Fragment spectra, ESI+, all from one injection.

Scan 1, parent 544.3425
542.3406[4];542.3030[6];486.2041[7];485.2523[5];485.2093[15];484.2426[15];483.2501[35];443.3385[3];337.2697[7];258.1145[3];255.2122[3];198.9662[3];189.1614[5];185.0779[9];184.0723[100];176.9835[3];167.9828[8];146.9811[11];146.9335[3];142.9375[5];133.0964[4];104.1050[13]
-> Tentatively the lipid LPC 20:4 (C28H50NO7P, [M+H]+). Confidence 0.69. Observed at 5.8 min.
Annotated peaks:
337.2697 C21H37O3+
189.1614 C14H21+
184.0723 C5H15NO4P+

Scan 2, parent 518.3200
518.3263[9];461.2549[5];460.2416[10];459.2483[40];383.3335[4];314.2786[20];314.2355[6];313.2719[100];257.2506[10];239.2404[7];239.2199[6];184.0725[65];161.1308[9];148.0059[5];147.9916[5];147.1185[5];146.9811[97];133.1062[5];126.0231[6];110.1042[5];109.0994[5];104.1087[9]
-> Tentatively the lipid LPC 16:0 (C24H50NO7P, [M+Na]+). Confidence 0.59. Observed at 5.8 min.
Annotated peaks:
460.2416 C20H40NNaO7P+
459.2483 C21H41NaO7P+
313.2719 C19H37O3+
161.1308 C12H17+
146.9811 C2H5NaO4P+

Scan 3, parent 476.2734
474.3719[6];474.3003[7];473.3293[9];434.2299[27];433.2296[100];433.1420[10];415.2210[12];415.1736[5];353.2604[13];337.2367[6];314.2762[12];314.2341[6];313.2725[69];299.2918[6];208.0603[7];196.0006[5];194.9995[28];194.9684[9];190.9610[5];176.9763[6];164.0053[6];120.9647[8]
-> Tentatively the lipid LPE 16:0 (C21H44NO7P, [M+Na]+). Confidence 0.64. Observed at 5.9 min.
Annotated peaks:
433.2296 C19H39NaO7P+
415.2210 C19H37NaO6P+
337.2367 C20H33O4+
313.2725 C19H37O3+
299.2918 C19H39O2+

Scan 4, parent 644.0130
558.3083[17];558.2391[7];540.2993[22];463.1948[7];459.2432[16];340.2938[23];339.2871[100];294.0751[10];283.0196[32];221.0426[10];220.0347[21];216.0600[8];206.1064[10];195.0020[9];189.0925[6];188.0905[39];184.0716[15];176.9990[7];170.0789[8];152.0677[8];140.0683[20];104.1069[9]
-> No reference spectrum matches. No formula scored well. Low-mass fragments fit 104.1069 C5H14NO+. Observed at 5.9 min.

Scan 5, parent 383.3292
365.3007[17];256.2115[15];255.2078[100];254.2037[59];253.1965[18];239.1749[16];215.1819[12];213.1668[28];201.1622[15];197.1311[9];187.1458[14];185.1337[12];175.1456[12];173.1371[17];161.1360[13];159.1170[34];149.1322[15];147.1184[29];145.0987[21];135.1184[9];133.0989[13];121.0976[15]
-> Ion formula probably C27H43O+. This scan alone may not settle the call. Observed at 6.0 min.

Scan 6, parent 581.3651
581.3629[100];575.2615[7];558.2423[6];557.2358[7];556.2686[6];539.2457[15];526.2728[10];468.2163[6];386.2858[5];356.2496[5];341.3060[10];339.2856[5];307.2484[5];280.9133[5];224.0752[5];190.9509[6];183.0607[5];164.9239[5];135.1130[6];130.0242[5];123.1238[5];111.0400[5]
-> The ion is C30H54NaO9+. Another ion of the same compound would help confirm this. Observed at 6.3 min.

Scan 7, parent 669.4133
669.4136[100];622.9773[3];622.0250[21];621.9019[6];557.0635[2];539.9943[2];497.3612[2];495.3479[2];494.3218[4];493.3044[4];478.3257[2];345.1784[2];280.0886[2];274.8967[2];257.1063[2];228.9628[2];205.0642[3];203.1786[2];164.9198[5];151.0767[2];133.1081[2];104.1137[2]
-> Ion formula probably C34H62NaO11+. Another ion of the same compound would help confirm this. Observed at 6.3 min.

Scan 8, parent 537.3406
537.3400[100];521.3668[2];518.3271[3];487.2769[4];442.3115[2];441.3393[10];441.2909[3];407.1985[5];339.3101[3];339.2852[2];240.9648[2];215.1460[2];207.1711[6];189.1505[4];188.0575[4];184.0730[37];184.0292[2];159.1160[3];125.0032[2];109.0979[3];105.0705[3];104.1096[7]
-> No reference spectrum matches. No formula scored well. Low-mass fragments fit 159.1160 C12H15+, 105.0705 C8H9+. Observed at 6.3 min.

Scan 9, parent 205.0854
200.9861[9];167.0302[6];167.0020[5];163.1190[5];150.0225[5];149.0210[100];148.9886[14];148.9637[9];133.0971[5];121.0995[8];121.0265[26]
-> The ion is C12H13O3+. This scan alone may not settle the call. Some main peaks are unassigned, so the spectrum may be mixed. Observed at 6.4 min.

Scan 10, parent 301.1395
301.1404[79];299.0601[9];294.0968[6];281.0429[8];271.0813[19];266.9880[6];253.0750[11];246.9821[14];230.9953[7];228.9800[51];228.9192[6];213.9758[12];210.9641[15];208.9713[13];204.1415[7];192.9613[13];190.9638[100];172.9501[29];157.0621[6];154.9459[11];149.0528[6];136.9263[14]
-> Ion formula probably C16H22NaO4+. Another ion of the same compound would help confirm this. Some main peaks are unassigned, so the spectrum may be mixed. Observed at 6.4 min.

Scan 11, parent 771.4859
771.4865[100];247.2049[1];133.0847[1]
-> Tentatively the lipid PS 34:5 (C40H68NO10P, [M+NH4]+). This scan alone may not settle the call. Confidence 0.66. Observed at 6.5 min.
Annotated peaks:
771.4865 C40H72N2O10P+ (precursor)
247.2049 C17H27O+

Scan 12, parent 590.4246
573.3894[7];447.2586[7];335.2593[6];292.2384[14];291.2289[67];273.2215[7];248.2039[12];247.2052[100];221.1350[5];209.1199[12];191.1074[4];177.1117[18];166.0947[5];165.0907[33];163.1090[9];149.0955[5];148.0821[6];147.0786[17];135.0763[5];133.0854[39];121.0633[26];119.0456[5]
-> Tentatively CCCCCCCCCc1ccc(OCCOCCOCCOCCOCCOCCOCCOCCO)cc1 or a related isomer (C31H56O9, [M+NH4]+). Likely class: Benzene and substituted derivatives. Confidence 0.52. Observed at 6.6 min.
Structure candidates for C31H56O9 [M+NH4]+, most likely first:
CCCCCCC(C)(C)c1ccc(OCCOCCOCCOCCOCCOCCOCCOCCO)cc1, p=19%
CCCCCCCCCc1ccc(OCCOCCOCCOCCOCCOCCOCCOCCO)cc1, p=19%
something else, p=62%
Annotated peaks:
447.2586 C22H39O9+
291.2289 C19H31O2+
273.2215 C19H29O+
247.2052 C17H27O+
165.0907 C10H13O2+
149.0955 C10H13O+
147.0786 C10H11O+
121.0633 C8H9O+

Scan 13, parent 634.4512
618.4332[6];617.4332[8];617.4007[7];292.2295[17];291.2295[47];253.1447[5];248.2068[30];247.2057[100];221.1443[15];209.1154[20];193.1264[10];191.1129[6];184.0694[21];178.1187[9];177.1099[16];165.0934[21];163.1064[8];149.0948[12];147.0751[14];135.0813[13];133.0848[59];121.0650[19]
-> [M+NH4]+ of C33H60O10; best candidate, uncertain: Nonoxynol-9, CCCCCCCCCc1ccc(OCCOCCOCCOCCOCCOCCOCCOCCOCCO)cc1. Confidence 0.50. Observed at 6.6 min.
Structure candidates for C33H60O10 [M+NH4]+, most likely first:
Nonoxynol-9, CCCCCCCCCc1ccc(OCCOCCOCCOCCOCCOCCOCCOCCOCCO)cc1, p=50%
CCC(C)CCC(CC)c1ccc(OCCOCCOCCOCCOCCOCCOCCOCCOCCO)cc1, p=7%
CCC(C)CC(C)(CC)c1ccc(OCCOCCOCCOCCOCCOCCOCCOCCOCCO)cc1, p=6%
CCCCCCC(C)(C)c1ccc(OCCOCCOCCOCCOCCOCCOCCOCCOCCO)cc1, p=5%
something else, p=32%
Annotated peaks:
291.2295 C19H31O2+
247.2057 C17H27O+
209.1154 C12H17O3+
177.1099 C8H17O4+
149.0948 C10H13O+
133.0848 C6H13O3+
121.0650 C8H9O+

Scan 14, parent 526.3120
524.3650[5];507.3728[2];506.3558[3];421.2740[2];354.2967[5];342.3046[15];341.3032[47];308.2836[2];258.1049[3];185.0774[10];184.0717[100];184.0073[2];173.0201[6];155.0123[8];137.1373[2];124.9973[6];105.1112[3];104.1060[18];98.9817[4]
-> Tentatively the lipid LPS 18:0 (C24H48NO9P, [M+H]+). Confidence 0.57. Observed at 6.6 min.
Annotated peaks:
354.2967 C21H40NO3+
341.3032 C21H41O3+
184.0717 C5H15NO4P+
173.0201 C3H10O6P+
104.1060 C5H14NO+

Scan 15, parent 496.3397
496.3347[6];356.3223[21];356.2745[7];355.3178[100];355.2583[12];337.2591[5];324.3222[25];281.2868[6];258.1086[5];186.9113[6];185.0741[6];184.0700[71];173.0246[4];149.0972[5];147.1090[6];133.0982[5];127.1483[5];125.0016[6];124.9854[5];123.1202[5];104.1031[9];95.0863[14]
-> The ion is C24H51NO7P+. This scan alone may not settle the call. Confidence 0.97. Observed at 6.7 min.
Annotated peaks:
496.3347 C24H51NO7P+ (precursor)
355.3178 C22H43O3+
355.2583 C17H40O5P+
324.3222 C21H42NO+
258.1086 C8H21NO6P+
127.1483 C9H19+
95.0863 C7H11+

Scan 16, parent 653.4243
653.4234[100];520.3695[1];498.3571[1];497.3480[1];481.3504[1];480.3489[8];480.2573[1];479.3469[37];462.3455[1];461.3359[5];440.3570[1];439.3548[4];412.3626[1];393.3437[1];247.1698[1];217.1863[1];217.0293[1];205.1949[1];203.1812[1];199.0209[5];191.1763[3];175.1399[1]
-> Ion formula probably C34H62NaO10+. Another ion of the same compound would help confirm this. Confidence 0.73. Observed at 6.7 min.
Annotated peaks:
653.4234 C34H62NaO10+ (precursor)
479.3469 C32H47O3+
439.3548 C28H48NaO2+
199.0209 C6H8NaO6+

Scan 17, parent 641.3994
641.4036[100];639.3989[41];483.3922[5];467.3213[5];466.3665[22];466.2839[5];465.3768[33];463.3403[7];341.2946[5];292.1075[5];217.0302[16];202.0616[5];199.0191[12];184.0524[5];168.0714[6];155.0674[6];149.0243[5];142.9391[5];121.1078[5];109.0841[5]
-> Ion formula probably C36H58NaO8+. Confidence 0.66. Observed at 7.1 min.
Annotated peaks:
465.3768 C25H53O7+
217.0302 C6H10NaO7+
199.0191 C6H8NaO6+
155.0674 C6H12NaO3+

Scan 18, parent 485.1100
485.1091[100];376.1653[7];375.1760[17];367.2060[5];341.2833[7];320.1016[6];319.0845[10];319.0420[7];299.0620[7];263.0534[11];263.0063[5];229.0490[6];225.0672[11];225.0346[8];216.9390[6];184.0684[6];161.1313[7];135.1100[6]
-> Ion formula probably C23H21F3N2NaO3S+. Another ion of the same compound would help confirm this. Confidence 0.87. Observed at 7.1 min.
Annotated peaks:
485.1091 C23H21F3N2NaO3S+ (precursor)
161.1313 C12H17+

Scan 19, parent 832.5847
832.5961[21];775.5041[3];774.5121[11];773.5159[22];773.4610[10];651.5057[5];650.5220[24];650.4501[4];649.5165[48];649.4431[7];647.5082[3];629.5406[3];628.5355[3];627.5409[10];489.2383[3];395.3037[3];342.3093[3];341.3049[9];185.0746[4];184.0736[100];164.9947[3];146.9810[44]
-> Ion formula probably C46H84NNaO8P+. Likely class: Glycerophospholipids. Confidence 0.61. Observed at 7.5 min.
Annotated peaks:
341.3049 C21H41O3+
146.9810 C2H5NaO4P+

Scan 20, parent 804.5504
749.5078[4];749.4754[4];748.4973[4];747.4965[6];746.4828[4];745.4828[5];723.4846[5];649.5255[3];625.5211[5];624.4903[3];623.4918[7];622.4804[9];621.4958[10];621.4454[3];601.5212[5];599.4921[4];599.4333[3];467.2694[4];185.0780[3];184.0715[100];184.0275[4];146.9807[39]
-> Ion C46H79NO8P+, likely [M+H]+ of C46H78NO8P; structure open. Likely class: Glycerophospholipids. Confidence 0.84. Observed at 8.1 min.
Annotated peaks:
747.4965 C43H72O8P+
745.4828 C43H70O8P+
184.0715 C5H15NO4P+

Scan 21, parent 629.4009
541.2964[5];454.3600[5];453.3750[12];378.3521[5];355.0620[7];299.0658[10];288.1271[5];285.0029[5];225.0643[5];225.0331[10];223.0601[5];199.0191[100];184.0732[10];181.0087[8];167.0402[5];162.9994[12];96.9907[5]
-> Ion C35H58NaO8+, likely [M+Na]+ of C35H58O8; structure open. Confidence 0.90. Observed at 8.2 min.
Structure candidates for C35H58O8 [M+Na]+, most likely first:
Cc1c(C)c2c(c(C)c1OC1OC(C(=O)O)C(O)C(O)C1O)CCC(C)(CCCC(C)CCCC(C)CCCC(C)C)O2 (in silico), p=14%
something else, p=86%
Annotated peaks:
223.0601 C11H11O5+
199.0191 C6H8NaO6+
181.0087 C6H6NaO5+
162.9994 C6H4NaO4+
96.9907 C4HO3+

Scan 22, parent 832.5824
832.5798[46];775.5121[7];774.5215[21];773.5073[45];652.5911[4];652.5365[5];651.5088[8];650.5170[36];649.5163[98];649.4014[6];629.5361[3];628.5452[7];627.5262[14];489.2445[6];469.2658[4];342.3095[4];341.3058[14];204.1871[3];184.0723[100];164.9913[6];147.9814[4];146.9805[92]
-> Ion formula probably C46H84NNaO8P+. Likely class: Glycerophospholipids. Confidence 0.61. Observed at 8.2 min.
Annotated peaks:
832.5798 C46H84NNaO8P+ (precursor)
773.5073 C43H75NaO8P+
164.9913 C2H7NaO5P+
146.9805 C2H5NaO4P+

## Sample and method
Source given for the study: animalia
MS platform: maXis
Preparation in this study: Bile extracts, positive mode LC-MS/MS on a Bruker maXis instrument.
Method: positive mode LC-MS/MS, maXis
Material: bile
Title: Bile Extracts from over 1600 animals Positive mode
Keywords: Bile Acids, Animals, Bile Salts
Accession: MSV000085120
